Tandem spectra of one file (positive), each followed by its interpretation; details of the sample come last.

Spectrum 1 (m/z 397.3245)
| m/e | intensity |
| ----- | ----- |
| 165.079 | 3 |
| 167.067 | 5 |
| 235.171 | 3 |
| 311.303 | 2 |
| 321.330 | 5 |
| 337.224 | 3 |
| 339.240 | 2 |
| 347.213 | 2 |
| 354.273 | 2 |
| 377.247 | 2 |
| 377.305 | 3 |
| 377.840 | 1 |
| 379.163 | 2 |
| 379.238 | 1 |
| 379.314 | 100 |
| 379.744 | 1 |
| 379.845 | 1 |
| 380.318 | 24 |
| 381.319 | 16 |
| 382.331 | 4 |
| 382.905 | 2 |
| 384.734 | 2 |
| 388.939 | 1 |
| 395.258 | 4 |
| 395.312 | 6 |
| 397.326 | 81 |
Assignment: Neutral losses: H2O to 379.314. Formula candidates: C23H45N2OS+ 0.15. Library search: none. RT 4.3 min.

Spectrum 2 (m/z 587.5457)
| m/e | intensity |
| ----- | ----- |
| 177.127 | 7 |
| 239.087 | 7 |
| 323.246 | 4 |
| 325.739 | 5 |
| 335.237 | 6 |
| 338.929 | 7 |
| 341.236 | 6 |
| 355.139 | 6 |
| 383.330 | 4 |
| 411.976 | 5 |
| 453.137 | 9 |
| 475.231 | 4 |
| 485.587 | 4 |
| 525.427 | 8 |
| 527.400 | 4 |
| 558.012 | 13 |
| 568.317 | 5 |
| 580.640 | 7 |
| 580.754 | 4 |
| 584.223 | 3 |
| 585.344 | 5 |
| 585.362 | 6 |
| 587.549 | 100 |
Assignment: Ion formula probably C36H72N2NaO2+. This ion alone may not settle the call. RT 5.1 min.

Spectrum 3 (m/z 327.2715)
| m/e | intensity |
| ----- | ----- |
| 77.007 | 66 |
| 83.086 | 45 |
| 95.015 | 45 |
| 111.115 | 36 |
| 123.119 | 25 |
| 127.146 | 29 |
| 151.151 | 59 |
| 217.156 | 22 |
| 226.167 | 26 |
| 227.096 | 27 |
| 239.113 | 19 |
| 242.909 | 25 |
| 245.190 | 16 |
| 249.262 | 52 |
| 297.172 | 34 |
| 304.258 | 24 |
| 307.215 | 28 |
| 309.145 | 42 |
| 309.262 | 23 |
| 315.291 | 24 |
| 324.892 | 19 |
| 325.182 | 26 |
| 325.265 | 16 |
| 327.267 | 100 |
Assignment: Neutral losses: H2O to 309.262. Fragments with one fitting formula: 127.146 C9H19+, 111.115 C8H15+, 83.086 C6H11+. Formula: undetermined. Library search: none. RT 4.5 min.

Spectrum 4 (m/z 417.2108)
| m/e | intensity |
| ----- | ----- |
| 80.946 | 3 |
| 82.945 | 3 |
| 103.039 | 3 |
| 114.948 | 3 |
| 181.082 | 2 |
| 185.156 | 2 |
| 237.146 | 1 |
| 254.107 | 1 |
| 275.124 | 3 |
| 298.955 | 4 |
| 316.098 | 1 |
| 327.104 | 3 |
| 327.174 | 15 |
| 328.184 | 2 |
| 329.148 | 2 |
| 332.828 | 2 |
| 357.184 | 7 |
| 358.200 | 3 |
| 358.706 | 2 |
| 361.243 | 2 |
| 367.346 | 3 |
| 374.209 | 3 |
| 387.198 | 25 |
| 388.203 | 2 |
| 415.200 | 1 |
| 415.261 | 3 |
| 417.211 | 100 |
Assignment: Neutral losses: CH2O to 387.198. Fragments with one fitting formula: 103.039 C4H7O3+. Formula: undetermined. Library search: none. RT 4.6 min.

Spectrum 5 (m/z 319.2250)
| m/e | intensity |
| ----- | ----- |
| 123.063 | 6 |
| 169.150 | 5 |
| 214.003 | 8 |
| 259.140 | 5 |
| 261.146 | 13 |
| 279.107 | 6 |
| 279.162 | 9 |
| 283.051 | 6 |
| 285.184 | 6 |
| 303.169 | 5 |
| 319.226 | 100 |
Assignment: Ion formula probably C20H31O3+. This scan alone may not settle the call. RT 4.4 min.

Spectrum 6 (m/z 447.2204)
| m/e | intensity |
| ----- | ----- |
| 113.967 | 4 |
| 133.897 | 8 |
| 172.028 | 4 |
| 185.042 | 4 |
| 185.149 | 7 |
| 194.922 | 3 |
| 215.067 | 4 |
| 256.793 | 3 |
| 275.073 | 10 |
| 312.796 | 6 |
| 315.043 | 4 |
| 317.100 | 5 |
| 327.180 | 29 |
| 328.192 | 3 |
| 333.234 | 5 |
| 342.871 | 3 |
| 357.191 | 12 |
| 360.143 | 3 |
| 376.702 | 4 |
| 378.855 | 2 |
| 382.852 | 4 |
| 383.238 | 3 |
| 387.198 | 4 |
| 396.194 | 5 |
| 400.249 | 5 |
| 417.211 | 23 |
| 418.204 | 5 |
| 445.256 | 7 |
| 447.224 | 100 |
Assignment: Neutral losses: CH2O to 417.211, C2H4O2 to 387.198. Formula: undetermined. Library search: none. RT 4.6 min.

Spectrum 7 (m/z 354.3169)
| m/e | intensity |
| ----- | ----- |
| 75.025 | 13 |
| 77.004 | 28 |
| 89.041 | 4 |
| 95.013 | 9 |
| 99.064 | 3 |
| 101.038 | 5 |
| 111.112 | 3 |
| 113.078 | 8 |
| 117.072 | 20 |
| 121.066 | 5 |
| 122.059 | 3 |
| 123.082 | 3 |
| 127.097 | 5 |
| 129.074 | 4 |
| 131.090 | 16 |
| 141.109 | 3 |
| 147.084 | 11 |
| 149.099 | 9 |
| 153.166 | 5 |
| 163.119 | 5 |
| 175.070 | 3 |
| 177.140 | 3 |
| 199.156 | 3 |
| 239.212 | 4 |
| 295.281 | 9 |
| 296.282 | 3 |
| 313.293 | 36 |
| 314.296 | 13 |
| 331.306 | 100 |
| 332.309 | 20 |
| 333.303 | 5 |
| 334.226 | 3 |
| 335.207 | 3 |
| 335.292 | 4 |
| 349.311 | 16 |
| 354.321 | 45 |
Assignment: Ion formula probably C23H41NNa+. This ion alone may not settle the call. Some main peaks are unassigned, so the spectrum may be mixed. RT 4.8 min.

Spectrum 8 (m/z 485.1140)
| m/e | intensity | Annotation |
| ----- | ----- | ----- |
| 136.053 | 2 | C6H8FNNa+ |
| 148.115 | 1 |  |
| 163.114 | 2 |  |
| 223.065 | 1 |  |
| 223.092 | 1 |  |
| 224.038 | 1 | C10H10NO3S+ |
| 224.060 | 1 |  |
| 225.047 | 2 |  |
| 227.047 | 2 |  |
| 282.050 | 2 |  |
| 283.945 | 1 |  |
| 287.005 | 1 |  |
| 297.098 | 2 |  |
| 299.081 | 3 |  |
| 300.055 | 1 |  |
| 302.054 | 1 |  |
| 303.057 | 1 |  |
| 357.072 | 2 |  |
| 361.029 | 1 |  |
| 369.129 | 1 |  |
| 369.168 | 1 |  |
| 373.100 | 1 |  |
| 385.213 | 1 |  |
| 396.259 | 1 |  |
| 401.288 | 1 |  |
| 406.118 | 2 | C22H19F2NNaO3+ loss of CH2FNS |
| 466.245 | 2 |  |
| 467.751 | 1 |  |
| 470.426 | 2 |  |
| 475.061 | 1 |  |
| 479.216 | 1 |  |
| 482.324 | 2 |  |
| 483.252 | 2 |  |
| 483.344 | 1 |  |
| 483.567 | 1 |  |
| 485.113 | 100 | C23H21F3N2NaO3S+ (precursor) |
Assignment: Ion formula probably C23H21F3N2NaO3S+. This ion alone may not settle the call. RT 5.1 min.

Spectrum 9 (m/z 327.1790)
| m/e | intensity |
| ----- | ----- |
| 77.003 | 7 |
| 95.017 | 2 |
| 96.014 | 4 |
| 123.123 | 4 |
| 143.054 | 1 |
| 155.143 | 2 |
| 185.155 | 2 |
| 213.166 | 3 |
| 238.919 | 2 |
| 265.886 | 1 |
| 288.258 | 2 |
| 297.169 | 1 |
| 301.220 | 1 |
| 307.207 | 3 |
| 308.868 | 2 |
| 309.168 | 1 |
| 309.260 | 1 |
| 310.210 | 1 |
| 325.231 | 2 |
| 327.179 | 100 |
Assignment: Neutral losses: H2O to 309.168, CH2O to 297.169. Formula: undetermined. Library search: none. RT 4.5 min.

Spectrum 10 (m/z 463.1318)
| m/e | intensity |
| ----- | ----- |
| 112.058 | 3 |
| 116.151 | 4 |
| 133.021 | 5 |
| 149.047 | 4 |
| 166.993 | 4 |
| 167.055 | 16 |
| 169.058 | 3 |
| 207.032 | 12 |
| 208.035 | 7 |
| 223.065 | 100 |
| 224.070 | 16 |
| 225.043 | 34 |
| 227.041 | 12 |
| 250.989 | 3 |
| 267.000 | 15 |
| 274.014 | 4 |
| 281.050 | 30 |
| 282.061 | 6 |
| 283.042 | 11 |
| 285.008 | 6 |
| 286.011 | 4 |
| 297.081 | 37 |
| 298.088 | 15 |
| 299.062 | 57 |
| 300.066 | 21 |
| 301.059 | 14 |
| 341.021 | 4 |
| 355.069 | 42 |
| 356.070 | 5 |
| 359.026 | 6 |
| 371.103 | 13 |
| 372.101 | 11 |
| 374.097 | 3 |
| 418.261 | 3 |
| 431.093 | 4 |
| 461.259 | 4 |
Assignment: Formula: undetermined. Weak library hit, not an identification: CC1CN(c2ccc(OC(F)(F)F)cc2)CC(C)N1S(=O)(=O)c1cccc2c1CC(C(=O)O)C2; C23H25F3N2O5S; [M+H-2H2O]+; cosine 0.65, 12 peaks. RT 5.1 min.

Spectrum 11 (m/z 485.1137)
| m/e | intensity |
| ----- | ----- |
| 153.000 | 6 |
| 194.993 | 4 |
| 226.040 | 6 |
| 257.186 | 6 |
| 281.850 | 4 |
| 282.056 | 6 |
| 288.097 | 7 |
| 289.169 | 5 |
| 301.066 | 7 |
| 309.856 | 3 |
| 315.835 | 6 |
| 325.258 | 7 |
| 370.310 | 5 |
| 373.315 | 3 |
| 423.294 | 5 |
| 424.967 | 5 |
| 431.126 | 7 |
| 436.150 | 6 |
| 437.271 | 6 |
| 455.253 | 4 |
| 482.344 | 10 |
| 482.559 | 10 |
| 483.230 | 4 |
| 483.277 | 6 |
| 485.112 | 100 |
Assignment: The ion is C23H21F3N2NaO3S+. This ion alone may not settle the call. RT 5.1 min.

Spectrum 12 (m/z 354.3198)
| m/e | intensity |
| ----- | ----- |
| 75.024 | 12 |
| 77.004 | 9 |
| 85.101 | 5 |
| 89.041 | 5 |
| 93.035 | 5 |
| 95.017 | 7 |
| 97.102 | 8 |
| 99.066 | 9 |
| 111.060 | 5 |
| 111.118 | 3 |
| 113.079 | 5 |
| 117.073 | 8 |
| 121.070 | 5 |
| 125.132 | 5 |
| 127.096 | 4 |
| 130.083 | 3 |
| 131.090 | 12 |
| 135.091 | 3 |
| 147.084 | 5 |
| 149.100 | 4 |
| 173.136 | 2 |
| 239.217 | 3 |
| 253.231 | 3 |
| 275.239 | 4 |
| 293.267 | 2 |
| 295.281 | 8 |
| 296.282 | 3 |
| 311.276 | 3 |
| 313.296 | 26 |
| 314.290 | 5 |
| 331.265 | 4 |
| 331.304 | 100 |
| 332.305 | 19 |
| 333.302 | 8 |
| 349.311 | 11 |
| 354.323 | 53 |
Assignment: Fragments with one fitting formula: 125.132 C9H17+, 97.102 C7H13+, 85.101 C6H13+. Formula: undetermined. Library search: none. RT 4.8 min.

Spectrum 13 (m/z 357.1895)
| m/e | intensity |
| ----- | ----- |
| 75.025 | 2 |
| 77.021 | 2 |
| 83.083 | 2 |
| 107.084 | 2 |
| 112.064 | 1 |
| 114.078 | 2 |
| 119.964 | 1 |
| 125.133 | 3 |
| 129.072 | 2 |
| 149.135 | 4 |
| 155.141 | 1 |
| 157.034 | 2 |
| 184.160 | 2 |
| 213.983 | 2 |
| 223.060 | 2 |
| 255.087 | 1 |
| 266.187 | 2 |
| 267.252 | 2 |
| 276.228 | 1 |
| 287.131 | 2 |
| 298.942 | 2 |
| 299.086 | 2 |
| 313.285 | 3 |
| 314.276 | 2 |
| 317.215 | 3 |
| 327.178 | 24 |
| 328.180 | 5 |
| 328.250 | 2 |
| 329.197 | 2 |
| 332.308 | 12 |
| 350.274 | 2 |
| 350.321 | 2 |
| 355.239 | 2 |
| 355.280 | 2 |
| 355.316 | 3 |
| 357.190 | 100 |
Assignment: Neutral losses: CH2O to 327.178. Fragments with one fitting formula: 125.133 C9H17+, 77.021 C2H5O3+. Formula: undetermined. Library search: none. RT 4.5 min.

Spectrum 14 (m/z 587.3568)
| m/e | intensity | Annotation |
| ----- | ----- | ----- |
| 87.041 | 10 |  |
| 121.067 | 8 |  |
| 138.070 | 7 |  |
| 150.935 | 4 |  |
| 163.071 | 21 |  |
| 177.127 | 93 | C12H17O+ from *Cc1cc(C)c(O)c(C(C)(C)C)c1 |
| 178.133 | 4 |  |
| 191.050 | 3 |  |
| 207.070 | 8 |  |
| 207.101 | 100 | C12H15O3+ |
| 208.106 | 21 |  |
| 218.124 | 5 |  |
| 257.149 | 10 |  |
| 259.170 | 5 | C17H23O2+ |
| 263.164 | 79 | C16H23O3+ from *CCOC(=O)CCc1cc(C)c(O)c(C(C)(C)C)c1 |
| 264.169 | 14 |  |
| 265.168 | 4 |  |
| 281.307 | 5 |  |
| 285.831 | 5 |  |
| 295.148 | 7 | C23H19+ |
| 304.881 | 5 |  |
| 313.165 | 8 | C16H25O6+ |
| 353.294 | 4 |  |
| 421.317 | 4 | C22H45O7+ |
| 460.252 | 9 |  |
| 471.302 | 6 |  |
| 475.232 | 4 |  |
| 476.234 | 5 |  |
| 525.120 | 3 |  |
| 541.175 | 5 |  |
| 541.306 | 7 |  |
| 547.209 | 3 |  |
| 558.037 | 3 |  |
| 567.519 | 9 |  |
| 585.321 | 4 |  |
| 585.406 | 4 |  |
Assignment: [M+H]+ of C34H50O8, probably Cc1cc(CCC(=O)OCCOCCOCCOC(=O)CCc2cc(C)c(O)c(C(C)(C)C)c2)cc(C(C)(C)C)c1O. RT 4.9 min.
Ranked candidates for C34H50O8 [M+H]+: Cc1cc(CCC(=O)OCCOCCOCCOC(=O)CCc2cc(C)c(O)c(C(C)(C)C)c2)cc(C(C)(C)C)c1O: 0.86 | something else: 0.14

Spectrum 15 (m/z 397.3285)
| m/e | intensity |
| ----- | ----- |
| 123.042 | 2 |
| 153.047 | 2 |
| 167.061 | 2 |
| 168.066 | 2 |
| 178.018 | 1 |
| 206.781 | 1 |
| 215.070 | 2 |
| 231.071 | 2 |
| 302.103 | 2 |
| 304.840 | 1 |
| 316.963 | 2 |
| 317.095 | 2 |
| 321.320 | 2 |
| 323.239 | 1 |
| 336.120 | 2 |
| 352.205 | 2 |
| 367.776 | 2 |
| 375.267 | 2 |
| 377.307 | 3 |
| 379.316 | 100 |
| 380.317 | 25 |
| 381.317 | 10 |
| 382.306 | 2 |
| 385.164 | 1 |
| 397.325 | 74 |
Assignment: Neutral losses: H2O to 379.316. Formula candidates: C24H45O4+ 0.81. Top candidate: [M+H]+ of C24H44O4. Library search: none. RT 4.4 min.

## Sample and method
Organism or sample type: Homo sapiens
Mass spectrometer: maXis
Run details: run type: standard
Project: DrugMetabolism
